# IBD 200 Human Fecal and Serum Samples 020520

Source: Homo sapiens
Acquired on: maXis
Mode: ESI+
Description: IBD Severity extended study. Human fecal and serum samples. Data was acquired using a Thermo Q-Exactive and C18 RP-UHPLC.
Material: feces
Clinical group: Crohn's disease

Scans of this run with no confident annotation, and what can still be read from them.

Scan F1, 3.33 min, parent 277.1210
231.1127,100% (C13H15N2O2+)|185.1080,77% (C12H13N2+)|186.1132,38%|124.0868,35%|92.0508,21% (C6H6N+)|108.0436,17% (C6H6NO+)|159.0930,12% (C10H11N2+)|183.0906,10% (C12H11N2+)|232.1125,10%|120.0797,9% (C8H10N+)|170.0874,9%|187.1179,8%|172.0958,7% (C8H14NO3+)|156.0841,6%|107.0595,6% (C6H7N2+)|171.0943,6%|149.1011,6%|160.1011,5%|205.0987,5% (C11H13N2O2+)|125.0878,5%|145.0768,5% (C9H9N2+)|184.0781,5%|117.0639,5% (C4H9N2O2+)|122.0715,5%|217.0947,5% (C12H13N2O2+)
Result: Likely formula C14H16N2O4 ([M+H]+, ion C14H17N2O4+). Estimated probability 0.79.

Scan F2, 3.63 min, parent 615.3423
387.2238,100%|280.1668,53%|201.1218,50%|185.0914,48% (C8H13N2O3+)|167.0791,32%|203.1391,27% (C9H19N2O3+)|613.3429,22%|290.1743,19% (C17H24NO3+)|298.1754,19% (C14H24N3O4+)|157.0977,18% (C7H13N2O2+)|388.2298,17%|70.0652,17% (C4H8N+)|173.1294,14% (C8H17N2O2+)|395.1968,14% (C18H27N4O6+)|86.0957,13% (C5H12N+)|508.2723,12% (C24H38N5O7+)|413.2014,11%|168.0838,11%|369.2120,11%|229.1213,10%|186.0980,10% (C6H12N5O2+)|183.1132,9% (C9H15N2O2+)|281.1685,8%|252.1688,8%|204.1393,8% (C13H18NO+)|300.1534,7%|316.1883,5%|480.2857,5%|207.1093,5% (C6H15N4O4+)|197.1232,5% (C5H17N4O4+)|282.1724,5%|158.1027,5%|326.1774,5%|280.1291,4% (C13H18N3O4+)|202.1311,4%|270.1799,4%
Result: Likely formula C27H46N6O10 ([M+H]+, ion C27H47N6O10+). Estimated probability 0.71.

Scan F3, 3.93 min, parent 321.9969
185.0146,100% (C12H6Cl+)|243.0203,91% (C14H8ClO2+)|152.0615,47%|241.0053,42%|187.0136,24%|213.0172,23%|180.1017,19%|214.0180,18%|242.0151,18%|245.0187,17%|79.9804,14%|151.0519,14%|150.0448,13%|186.0203,13%|179.0471,11% (C13H7O+)|215.0144,10% (C12H7O2S+)|177.0609,8%|148.0405,7% (C8H6NO2+)|244.0184,7%|196.0518,7%|207.0479,7%|162.0550,7%|203.0238,7% (C12H8ClO+)|231.0178,7% (C13H8ClO2+)|321.9933,6% (C14H9ClNO4S+ precursor)|223.0610,6%|188.0258,6% (C11H7ClN+)|224.0742,5%|168.0563,5%|208.0325,5%|167.0730,5%|195.0391,5%|167.0490,5% (C12H7O+)|304.9794,5%|140.9921,5%|139.0509,4%
Result: Tentatively 2-(4-chloro-3-sulfamoylbenzoyl)benzoic acid, NS(=O)(=O)c1cc(C(=O)c2ccccc2C(=O)O)ccc1Cl or a related isomer (C14H10ClNO5S, [M+H-H2O]+). Estimated probability 0.50.
Possible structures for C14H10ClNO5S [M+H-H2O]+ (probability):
  40% 2-(4-chloro-3-sulfamoylbenzoyl)benzoic acid, NS(=O)(=O)c1cc(C(=O)c2ccccc2C(=O)O)ccc1Cl
  60% something else

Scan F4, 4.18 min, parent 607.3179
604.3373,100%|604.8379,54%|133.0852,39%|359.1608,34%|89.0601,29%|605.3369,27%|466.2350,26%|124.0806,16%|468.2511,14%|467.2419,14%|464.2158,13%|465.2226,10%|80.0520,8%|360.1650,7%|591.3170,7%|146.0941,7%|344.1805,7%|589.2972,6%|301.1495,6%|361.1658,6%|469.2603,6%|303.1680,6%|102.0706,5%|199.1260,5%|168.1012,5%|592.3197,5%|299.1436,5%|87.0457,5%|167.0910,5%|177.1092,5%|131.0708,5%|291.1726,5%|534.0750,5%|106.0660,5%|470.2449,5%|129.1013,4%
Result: Tentative composition C33H43N4O7+. This scan alone may not settle the call. Much of the strong signal is not assigned to this ion.

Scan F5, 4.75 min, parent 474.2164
300.1462,100%|207.0914,93%|328.1507,49%|178.0773,24%|271.1329,24%|301.1500,19%|141.0523,19% (C5H10NaO3+)|179.0855,18% (C14H11+)|208.0964,18%|229.0733,17%|380.3315,16%|346.1538,15%|285.1380,15%|446.2056,11%|238.1226,11%|398.3393,10%|317.1382,10%|329.1529,10%|272.1389,8%|268.1341,8% (C17H18NO2+)|180.0800,8%|246.1003,7%|235.0970,6%|230.0784,5%|399.1764,5% (C22H24N4NaO2+)|417.1859,5% (C22H26N4NaO3+)|447.1578,5%|374.1591,4%|347.1524,4%|447.1979,4%|231.0905,4%|381.3367,4%|428.1895,4%|331.1404,3%|240.1187,3%|222.1072,3%
Result: [M+Na]+ of C24H29N5O4, probably Valeryl-4-hydroxyvalsartan, CC(O)CCC(=O)N(Cc1ccc(-c2ccccc2-c2nn[nH]n2)cc1)C(C(=O)O)C(C)C. Likely class: Carboxylic acids and derivatives. Estimated probability 0.71.
Possible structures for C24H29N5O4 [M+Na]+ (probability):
  71% Valeryl-4-hydroxyvalsartan, CC(O)CCC(=O)N(Cc1ccc(-c2ccccc2-c2nn[nH]n2)cc1)C(C(=O)O)C(C)C
  29% something else

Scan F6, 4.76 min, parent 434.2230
207.0911,100% (C14H11N2+)|414.3345,71%|179.0856,30% (C14H11+)|415.3383,19%|235.0992,19% (C14H11N4+)|180.0802,19% (C13H10N+)|208.0910,16%|178.0772,14%|206.0821,12% (C11H12NO3+)|112.0757,10% (C6H10NO+)|190.0692,10%|161.1292,7% (C7H17N2O2+)|431.3320,7%|192.0708,7%|200.1299,6%|191.0684,6%|181.0898,5%|213.1592,5% (C11H21N2O2+)|154.1227,5% (C9H16NO+)|159.1180,5% (C12H15+)|273.2269,5%|175.1424,5%|201.0505,5%|432.3519,5%|171.1156,4% (C13H15+)|309.2582,4%|164.0686,4%
Result: [M+H-H2O]+ of C24H29N5O4; best candidate, uncertain: Valeryl-4-hydroxyvalsartan, CC(O)CCC(=O)N(Cc1ccc(-c2ccccc2-c2nn[nH]n2)cc1)C(C(=O)O)C(C)C. Estimated probability 0.53.
Possible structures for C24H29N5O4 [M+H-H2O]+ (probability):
  53% Valeryl-4-hydroxyvalsartan, CC(O)CCC(=O)N(Cc1ccc(-c2ccccc2-c2nn[nH]n2)cc1)C(C(=O)O)C(C)C
  47% something else

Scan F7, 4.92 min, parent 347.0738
261.0325,100% (C12H9N2O3S+)|217.0430,25% (C11H9N2OS+)|262.0350,13%|145.0394,6% (C8H5N2O+)|263.0297,4%|218.0453,4%|347.0696,3% (C16H15N2O5S+ precursor)|73.0110,3%
Result: [M+H]+ of C16H14N2O5S; best candidate, uncertain: Cc1nc(-c2ccc(OCC(C)C(=O)O)c(C#N)c2)sc1C(=O)O. Likely class: Azoles. Estimated probability 0.62.
Possible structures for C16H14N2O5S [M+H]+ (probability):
  62% Cc1nc(-c2ccc(OCC(C)C(=O)O)c(C#N)c2)sc1C(=O)O
  4% CCC(Oc1ccc(-c2nc(C)c(C(=O)O)s2)cc1C#N)C(=O)O (in silico)
  34% something else

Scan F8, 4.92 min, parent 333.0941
261.0325,100% (C12H9N2O3S+)|217.0429,23% (C11H9N2OS+)|262.0361,14%|263.0295,6%|145.0390,4% (C8H5N2O+)|218.0458,3%|215.0270,2%
Result: Likely formula C16H16N2O4S ([M+H]+, ion C16H17N2O4S+). Estimated probability 1.00.
Possible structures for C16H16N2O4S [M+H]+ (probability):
  14% Cc1nc(-c2ccc(OCC(C)CO)c(C#N)c2)sc1C(=O)O
  86% something else

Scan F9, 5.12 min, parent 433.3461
357.2792,100% (C24H37O2+)|374.3060,75% (C24H40NO2+)|358.2831,25%|215.1802,22% (C16H23+)|247.1691,22% (C16H23O2+)|147.1154,20% (C11H15+)|375.3099,18%|275.2029,18% (C18H27O2+)|392.3142,18% (C24H42NO3+)|107.0857,17% (C8H11+)|149.1317,17% (C11H17+)|339.2667,15%|161.1341,14% (C12H17+)|163.1487,13% (C12H19+)|249.1874,12% (C16H25O2+)|109.1022,11% (C8H13+)|201.1629,11% (C15H21+)|121.1000,11% (C9H13+)|81.0699,10% (C6H9+)|414.3365,10%|261.1835,10% (C17H25O2+)|263.2021,9% (C17H27O2+)|195.1367,9% (C12H19O2+)|415.3395,9%|135.1176,9% (C10H15+)|133.1004,8% (C10H13+)|229.1947,8% (C17H25+)|93.0695,7% (C7H9+)|221.1529,7% (C14H21O2+)|207.1349,7%|243.2121,7% (C18H27+)|119.0858,6% (C9H11+)|159.1170,6% (C12H15+)|101.0593,6% (C5H9O2+)|175.1500,6% (C13H19+)|229.1599,6% (C16H21O+)
Result: Tentative composition C26H45N2O3+. This ion alone may not settle the call. Estimated probability 0.53.

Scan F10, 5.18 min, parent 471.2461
309.2580,100%|355.2614,74%|310.2615,34%|337.2515,29%|356.2653,28%|215.1786,25% (C16H23+)|145.1004,19% (C11H13+)|201.1638,18% (C15H21+)|319.2404,17%|149.1318,16% (C11H17+)|245.1534,15% (C16H21O2+)|147.1159,14% (C11H15+)|199.1479,12% (C15H19+)|227.1431,11% (C16H19O+)|119.0839,11% (C9H11+)|159.1139,11%|213.1639,11% (C16H21+)|187.1480,10% (C14H19+)|338.2574,10%|247.1667,10% (C16H23O2+)|109.1003,9% (C8H13+)|161.1318,9% (C12H17+)|107.0855,9% (C8H11+)|133.1035,8% (C7H17S+)|105.0712,7% (C8H9+)|121.1002,7% (C9H13+)|279.2104,7% (C21H27+)|135.1168,7% (C10H15+)|259.1682,6% (C17H23O2+)|227.1801,6%|173.1306,6% (C13H17+)|241.1950,6% (C18H25+)|301.2210,6% (C17H33O2S+)|171.1177,6% (C13H15+)|243.1732,5% (C17H23O+)|81.0688,5% (C6H9+)
Result: Likely formula C24H38O7S ([M+H]+, ion C24H39O7S+). Likely class: Steroids and steroid derivatives. Estimated probability 0.84.
Possible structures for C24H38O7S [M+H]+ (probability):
  13% CC(CCC(=O)O)C1CCC2C3CCC4CC(OS(=O)(=O)O)CCC4(C)C3CC(=O)C12C (in silico)
  87% something else

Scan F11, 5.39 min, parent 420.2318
295.1421,100% (C18H19N2O2+)|166.0869,30% (C9H12NO2+)|130.0664,23% (C9H8N+)|296.1470,20%|180.0996,15% (C10H14NO2+)|235.1236,9% (C16H15N2+)|236.1291,8% (C13H18NO3+)|249.1398,7% (C17H17N2+)|164.0709,7% (C9H10NO2+)|222.1132,6% (C12H16NO3+)|277.1301,6% (C18H17N2O+)|167.0886,5%|207.0942,5%|181.1064,4%|82.9442,4%|280.1144,3%|399.3415,3%
Result: Tentative composition C25H30N3O3+. Estimated probability 0.61.

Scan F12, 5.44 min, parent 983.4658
885.4854,100%|397.2713,93%|517.2190,50%|886.4912,45%|887.4896,19%|398.2756,19%|909.5115,12% (C48H77O14S+)|529.2161,12%|511.2011,8%|535.2300,7%|888.4910,7%|787.5237,6%|495.2422,6%|789.5540,6% (C46H77O10+)|413.2420,5%|357.2849,4%|910.5045,4%|414.2520,4%|518.2255,4%|392.3229,3%|891.4803,3%|531.2194,2%|375.2853,2%|399.2797,2%|530.2236,2%|547.2340,2%|889.4813,2%|591.1624,2%|903.4986,2%
Result: Tentative composition C48H80KO14S2+. This ion alone may not settle the call. Estimated probability 0.90.

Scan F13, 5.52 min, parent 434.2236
207.0910,100% (C14H11N2+)|180.0808,52% (C13H10N+)|235.0969,51% (C14H11N4+)|190.0631,24%|192.0688,19%|206.0846,16%|208.0941,15%|181.0818,12%|153.0687,12% (C12H9+)|236.1019,8%|178.0766,8%|145.0963,7% (C6H13N2O2+)|191.0685,6%|179.0811,5% (C9H11N2O2+)|381.3108,4%|140.0502,4% (C10H6N+)|397.2725,4%|285.1870,4%|241.1945,4%|144.0806,3%|121.0983,3%|197.1319,3%|123.0407,3%|193.0679,3%|322.1866,3%|292.1512,3%|167.0714,3%|194.0997,3%|107.0860,3%|191.0396,3%|255.2065,2%|363.3034,2%|413.3236,2%|171.1164,2%|179.0562,2%|135.1135,2%
Result: Tentative composition C24H28N5O3+. This scan alone may not settle the call. Estimated probability 0.79.
Possible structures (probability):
  25% Valeryl-4-hydroxyvalsartan, CC(O)CCC(=O)N(Cc1ccc(-c2ccccc2-c2nn[nH]n2)cc1)C(C(=O)O)C(C)C as [M+H-H2O]+
  19% C=CCCC(=O)N(Cc1ccc(-c2ccccc2-c2nn[nH]n2)cc1)C(C(=O)O)C(C)C as [M+H]+
  56% something else

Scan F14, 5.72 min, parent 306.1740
207.0912,100% (C14H11N2+)|180.0800,67% (C13H10N+)|206.0832,49%|205.0764,26% (C14H9N2+)|190.0648,26% (C14H8N+)|192.0697,19%|208.0936,15%|191.0716,14%|153.0691,14% (C12H9+)|179.0712,14%|181.0828,8%|178.0724,8%|152.0619,8%|165.0698,5% (C13H9+)|167.0732,4%|151.0544,3%|163.0548,3%|193.0729,3%|140.0500,2%|166.0709,2%
Result: Likely formula C18H19N5 ([M+H]+, ion C18H20N5+). This scan alone may not settle the call. Estimated probability 0.71.

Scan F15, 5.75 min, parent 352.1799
207.0910,100% (C14H11N2+)|180.0801,79% (C13H10N+)|190.0646,47% (C14H8N+)|206.0833,31%|178.0770,27%|192.0681,23%|235.0968,17% (C14H11N4+)|191.0696,15%|208.0970,13%|205.0763,12% (C14H9N2+)|153.0697,12% (C12H9+)|181.0831,11%|179.0779,8%|140.0483,6% (C10H6N+)|154.0721,5%|167.0753,4%|152.0622,4%|163.0519,3%|177.0671,2%|182.0864,2%
Result: [M+H]+ of C19H21N5O2; best candidate, uncertain: CC(C)C(NCc1ccc(-c2ccccc2-c2nn[nH]n2)cc1)C(=O)O. Estimated probability 0.62.
Possible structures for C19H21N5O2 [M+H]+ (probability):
  62% CC(C)C(NCc1ccc(-c2ccccc2-c2nn[nH]n2)cc1)C(=O)O
  38% something else

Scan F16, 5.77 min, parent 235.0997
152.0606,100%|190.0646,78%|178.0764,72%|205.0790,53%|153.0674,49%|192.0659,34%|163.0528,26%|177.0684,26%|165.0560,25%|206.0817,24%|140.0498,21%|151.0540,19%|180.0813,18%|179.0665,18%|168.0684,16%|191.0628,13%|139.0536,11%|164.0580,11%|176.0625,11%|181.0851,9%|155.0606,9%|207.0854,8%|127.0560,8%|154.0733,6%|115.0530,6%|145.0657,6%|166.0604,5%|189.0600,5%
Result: Likely formula C14H10N4 ([M+H]+, ion C14H11N4+).
